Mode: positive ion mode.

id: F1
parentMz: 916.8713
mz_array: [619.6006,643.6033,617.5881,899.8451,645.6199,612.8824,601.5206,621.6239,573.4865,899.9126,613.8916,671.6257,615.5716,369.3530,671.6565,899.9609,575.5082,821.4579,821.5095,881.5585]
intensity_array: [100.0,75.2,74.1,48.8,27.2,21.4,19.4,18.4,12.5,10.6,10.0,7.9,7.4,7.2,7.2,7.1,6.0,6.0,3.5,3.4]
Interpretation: Tentative composition C59H114NO5+. It comes off at 676 s.

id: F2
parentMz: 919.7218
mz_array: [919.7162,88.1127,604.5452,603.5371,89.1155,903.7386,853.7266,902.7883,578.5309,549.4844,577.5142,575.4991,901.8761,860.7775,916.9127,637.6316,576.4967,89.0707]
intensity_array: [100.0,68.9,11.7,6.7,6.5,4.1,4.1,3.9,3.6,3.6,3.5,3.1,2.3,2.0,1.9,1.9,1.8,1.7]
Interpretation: Tentative composition C57H100KO6+. This ion alone may not settle the call. It comes off at 617 s.

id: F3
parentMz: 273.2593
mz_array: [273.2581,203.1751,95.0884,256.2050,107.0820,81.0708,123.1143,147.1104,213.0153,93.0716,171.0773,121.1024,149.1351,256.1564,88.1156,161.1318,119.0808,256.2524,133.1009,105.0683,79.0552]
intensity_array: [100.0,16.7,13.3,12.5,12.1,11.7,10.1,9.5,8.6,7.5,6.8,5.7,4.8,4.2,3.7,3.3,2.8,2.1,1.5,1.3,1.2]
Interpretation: Assigned ions: 161.1318 C12H17+, 133.1009 C10H13+. Tentative composition C20H33+. It comes off at 642 s.

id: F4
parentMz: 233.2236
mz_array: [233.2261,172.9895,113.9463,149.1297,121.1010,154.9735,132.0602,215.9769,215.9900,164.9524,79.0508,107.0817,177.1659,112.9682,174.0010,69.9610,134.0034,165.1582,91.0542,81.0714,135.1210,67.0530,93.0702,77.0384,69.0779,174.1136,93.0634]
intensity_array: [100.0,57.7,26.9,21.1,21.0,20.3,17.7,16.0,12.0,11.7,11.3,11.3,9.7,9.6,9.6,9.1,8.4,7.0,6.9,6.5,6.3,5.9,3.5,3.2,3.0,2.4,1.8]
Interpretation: Unassigned. It comes off at 655 s.

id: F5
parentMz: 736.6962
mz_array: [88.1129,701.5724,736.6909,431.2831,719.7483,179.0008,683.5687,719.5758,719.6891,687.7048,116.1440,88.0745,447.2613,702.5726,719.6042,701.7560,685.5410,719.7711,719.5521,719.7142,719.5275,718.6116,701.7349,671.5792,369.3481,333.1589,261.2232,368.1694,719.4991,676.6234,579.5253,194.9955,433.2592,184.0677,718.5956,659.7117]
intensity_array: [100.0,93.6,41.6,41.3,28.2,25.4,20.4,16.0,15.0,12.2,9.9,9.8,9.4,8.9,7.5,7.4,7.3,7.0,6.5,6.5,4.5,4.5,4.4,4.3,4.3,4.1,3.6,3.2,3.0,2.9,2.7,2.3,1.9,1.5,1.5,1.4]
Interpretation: Tentative composition C50H90NO2+. It comes off at 643 s.

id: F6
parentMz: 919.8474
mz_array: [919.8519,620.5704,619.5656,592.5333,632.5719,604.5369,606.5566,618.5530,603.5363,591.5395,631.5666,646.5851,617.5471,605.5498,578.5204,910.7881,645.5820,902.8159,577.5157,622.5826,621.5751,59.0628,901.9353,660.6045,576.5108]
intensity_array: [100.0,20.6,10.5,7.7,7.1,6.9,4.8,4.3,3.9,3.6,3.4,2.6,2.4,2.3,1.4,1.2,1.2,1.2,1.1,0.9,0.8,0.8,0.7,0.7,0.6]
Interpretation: Tentative composition C58H112NO6+. It comes off at 651 s.

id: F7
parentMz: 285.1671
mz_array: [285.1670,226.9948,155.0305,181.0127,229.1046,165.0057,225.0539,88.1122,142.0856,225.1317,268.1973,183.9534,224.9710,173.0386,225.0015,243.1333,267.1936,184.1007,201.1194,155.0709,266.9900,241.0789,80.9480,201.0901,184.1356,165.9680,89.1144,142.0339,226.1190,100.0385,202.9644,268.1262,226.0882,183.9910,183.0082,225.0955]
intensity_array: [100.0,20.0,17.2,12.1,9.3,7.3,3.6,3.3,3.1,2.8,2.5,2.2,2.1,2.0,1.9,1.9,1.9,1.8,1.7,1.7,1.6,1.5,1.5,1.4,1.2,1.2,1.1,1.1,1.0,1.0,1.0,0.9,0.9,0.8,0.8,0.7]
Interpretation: Neutral losses: C4H8 to 229.1046. By mass alone: 88.1122 C5H14N+. It comes off at 720 s.

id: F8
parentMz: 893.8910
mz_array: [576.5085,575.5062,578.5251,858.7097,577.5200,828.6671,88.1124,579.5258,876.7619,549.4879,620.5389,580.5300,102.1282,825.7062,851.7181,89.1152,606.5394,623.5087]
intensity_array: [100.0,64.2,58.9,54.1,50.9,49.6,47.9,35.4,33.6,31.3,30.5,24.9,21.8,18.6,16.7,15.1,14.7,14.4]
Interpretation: By mass alone: 102.1282 C6H16N+, 88.1124 C5H14N+. It comes off at 608 s.

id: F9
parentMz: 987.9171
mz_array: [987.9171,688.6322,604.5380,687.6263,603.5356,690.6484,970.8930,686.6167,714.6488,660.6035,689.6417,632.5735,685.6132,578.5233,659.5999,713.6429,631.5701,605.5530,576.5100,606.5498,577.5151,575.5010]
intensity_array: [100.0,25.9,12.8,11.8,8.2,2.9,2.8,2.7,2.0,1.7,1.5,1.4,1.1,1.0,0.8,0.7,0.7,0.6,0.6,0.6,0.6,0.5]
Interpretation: Tentative composition C63H120NO6+. It comes off at 674 s.

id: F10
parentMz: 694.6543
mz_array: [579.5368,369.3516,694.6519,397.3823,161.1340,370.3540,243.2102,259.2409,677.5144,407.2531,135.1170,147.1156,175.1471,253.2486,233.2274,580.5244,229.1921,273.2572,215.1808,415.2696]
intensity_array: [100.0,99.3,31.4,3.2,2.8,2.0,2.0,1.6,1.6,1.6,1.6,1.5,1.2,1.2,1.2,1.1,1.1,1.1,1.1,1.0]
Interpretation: Tentative composition C47H84NO2+. It comes off at 663 s.

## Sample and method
Study design: Macrophages from wild type and RAGE knockout mice were left untreated or exposed to BSA control, palmitate plus oleate, or conditioned media from adipocytes treated with BSA or palmitate plus oleate. The study examines how fatty acids and genotype affect macrophage lipid levels, with 4 replicates per group.
Method: QTOF positive mode
Run type: pooled QC
Data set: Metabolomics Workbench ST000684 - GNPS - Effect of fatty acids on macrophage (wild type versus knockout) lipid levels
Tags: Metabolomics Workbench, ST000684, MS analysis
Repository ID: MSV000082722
